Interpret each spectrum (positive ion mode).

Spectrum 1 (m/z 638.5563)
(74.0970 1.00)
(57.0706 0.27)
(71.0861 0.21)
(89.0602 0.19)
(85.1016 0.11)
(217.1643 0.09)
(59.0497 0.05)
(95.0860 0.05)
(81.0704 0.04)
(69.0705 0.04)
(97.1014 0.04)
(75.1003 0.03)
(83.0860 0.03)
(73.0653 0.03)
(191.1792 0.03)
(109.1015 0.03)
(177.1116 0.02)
Fragments with one fitting formula: 89.0602 C4H9O2+, 85.1016 C6H13+, 59.0497 C3H7O+. Commonly read as 89.0602 (polyethylene glycol unit), though other structures fit. No confident formula. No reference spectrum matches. Retention 643 s.

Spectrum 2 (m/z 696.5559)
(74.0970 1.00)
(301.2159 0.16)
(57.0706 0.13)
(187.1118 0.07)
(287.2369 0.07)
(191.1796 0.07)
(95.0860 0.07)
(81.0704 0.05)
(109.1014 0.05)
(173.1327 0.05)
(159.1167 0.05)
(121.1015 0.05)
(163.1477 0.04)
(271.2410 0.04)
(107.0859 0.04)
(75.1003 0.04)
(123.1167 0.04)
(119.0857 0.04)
Fragments with one fitting formula: 173.1327 C13H17+, 109.1014 C8H13+, 95.0860 C7H11+, 81.0704 C6H9+. No confident formula. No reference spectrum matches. Retention 644 s.

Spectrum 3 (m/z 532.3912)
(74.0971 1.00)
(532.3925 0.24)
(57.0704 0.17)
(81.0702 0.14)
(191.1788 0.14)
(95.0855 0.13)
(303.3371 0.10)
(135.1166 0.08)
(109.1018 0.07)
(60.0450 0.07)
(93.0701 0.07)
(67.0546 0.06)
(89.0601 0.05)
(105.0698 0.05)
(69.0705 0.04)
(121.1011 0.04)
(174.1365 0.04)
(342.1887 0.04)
Fragments with one fitting formula: 105.0698 C8H9+, 95.0855 C7H11+, 93.0701 C7H9+, 89.0601 C4H9O2+, 81.0702 C6H9+, 67.0546 C5H7+, 57.0704 C4H9+. No confident formula. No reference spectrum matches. Retention 645 s.

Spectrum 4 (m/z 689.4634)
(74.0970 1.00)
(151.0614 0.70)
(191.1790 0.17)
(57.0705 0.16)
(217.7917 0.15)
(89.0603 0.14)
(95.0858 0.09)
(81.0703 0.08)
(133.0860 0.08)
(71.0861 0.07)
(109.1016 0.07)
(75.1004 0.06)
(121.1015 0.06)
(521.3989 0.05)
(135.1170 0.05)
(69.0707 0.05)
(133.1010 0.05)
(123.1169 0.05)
Fragments with one fitting formula: 151.0614 C6H7N4O+, 109.1016 C8H13+, 95.0858 C7H11+, 89.0603 C4H9O2+, 81.0703 C6H9+, 74.0970 C4H12N+, 71.0861 C5H11+. No confident formula. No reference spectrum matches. Retention 645 s.

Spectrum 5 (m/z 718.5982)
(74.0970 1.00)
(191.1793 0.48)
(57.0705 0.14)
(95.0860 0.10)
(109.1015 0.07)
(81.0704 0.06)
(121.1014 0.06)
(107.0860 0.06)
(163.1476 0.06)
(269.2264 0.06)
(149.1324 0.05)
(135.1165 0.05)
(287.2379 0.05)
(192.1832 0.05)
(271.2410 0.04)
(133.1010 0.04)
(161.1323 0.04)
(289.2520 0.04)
Best ion formula, uncertain: C44H80NO6+. (p = 0.59). Retention 645 s.
Assigned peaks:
57.0705 = C4H9+
81.0704 = C6H9+
95.0860 = C7H11+
107.0860 = C8H11+
109.1015 = C8H13+
149.1324 = C11H17+
163.1476 = C12H19+
191.1793 = C14H23+
269.2264 = C20H29+
287.2379 = C20H31O+

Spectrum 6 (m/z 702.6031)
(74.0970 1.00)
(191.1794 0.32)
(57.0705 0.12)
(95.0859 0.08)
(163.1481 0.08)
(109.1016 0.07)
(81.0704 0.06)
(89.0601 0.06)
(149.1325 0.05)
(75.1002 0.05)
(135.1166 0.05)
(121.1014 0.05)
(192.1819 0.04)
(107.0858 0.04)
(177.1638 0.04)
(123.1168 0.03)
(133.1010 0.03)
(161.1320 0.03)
Best ion formula, uncertain: C44H80NO5+. (p = 0.82). Retention 645 s.
Assigned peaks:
57.0705 = C4H9+
81.0704 = C6H9+
95.0859 = C7H11+
107.0858 = C8H11+
109.1016 = C8H13+
149.1325 = C11H17+
163.1481 = C12H19+
191.1794 = C14H23+

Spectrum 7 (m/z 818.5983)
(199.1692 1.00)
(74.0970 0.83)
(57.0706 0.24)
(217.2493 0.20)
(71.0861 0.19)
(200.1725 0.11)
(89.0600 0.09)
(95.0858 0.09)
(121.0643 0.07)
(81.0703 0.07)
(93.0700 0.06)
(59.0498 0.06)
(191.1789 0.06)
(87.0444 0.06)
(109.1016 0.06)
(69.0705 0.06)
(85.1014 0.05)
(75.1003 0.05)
Fragments with one fitting formula: 109.1016 C8H13+, 95.0858 C7H11+, 93.0700 C7H9+, 89.0600 C4H9O2+, 87.0444 C4H7O2+, 85.1014 C6H13+, 81.0703 C6H9+, 71.0861 C5H11+. No confident formula. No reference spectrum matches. Retention 645 s.

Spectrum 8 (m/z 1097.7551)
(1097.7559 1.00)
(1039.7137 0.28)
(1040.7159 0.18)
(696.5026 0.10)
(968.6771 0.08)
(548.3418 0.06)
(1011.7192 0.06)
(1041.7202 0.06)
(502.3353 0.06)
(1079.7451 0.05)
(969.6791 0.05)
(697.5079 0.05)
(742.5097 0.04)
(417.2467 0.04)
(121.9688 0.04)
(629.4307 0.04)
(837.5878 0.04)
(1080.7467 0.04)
Tentatively CCC(C)CC(C)CC(C)CC1NC(=O)C(C(C)C)N(C)C(=O)C(C(C)CC)OC(=O)C(C(C)(C)O)N(C)C(=O)C(CC(C)C)NC(=O)C(C(C)C)N(C)C(=O)C(C(C)CC)NC(=O)C2CCCN2C(=O)CN(C)C1=O or a related isomer (C57H102N8O11, [M+Na]+). Another ion of the same compound would help confirm this. (p = 0.52). Retention 646 s.
Assigned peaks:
629.4307 = C38H58N2NaO4+
968.6771 = C51H91N7NaO9+
1011.7192 = C53H96N8NaO9+ loss of C4H6O2
1039.7137 = C54H96N8NaO10+ loss of C3H6O
1079.7451 = C57H100N8NaO10+ loss of H2O
1097.7559 = C57H102N8NaO11+ (precursor)

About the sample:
Source given for the study: environmental samples
Acquired on: Q Exactive HF
Preparation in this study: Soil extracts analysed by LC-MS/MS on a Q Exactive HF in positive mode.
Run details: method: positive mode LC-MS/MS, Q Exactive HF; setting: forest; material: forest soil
Dataset: Tuebingen Forest Soil Meta-Metabolome
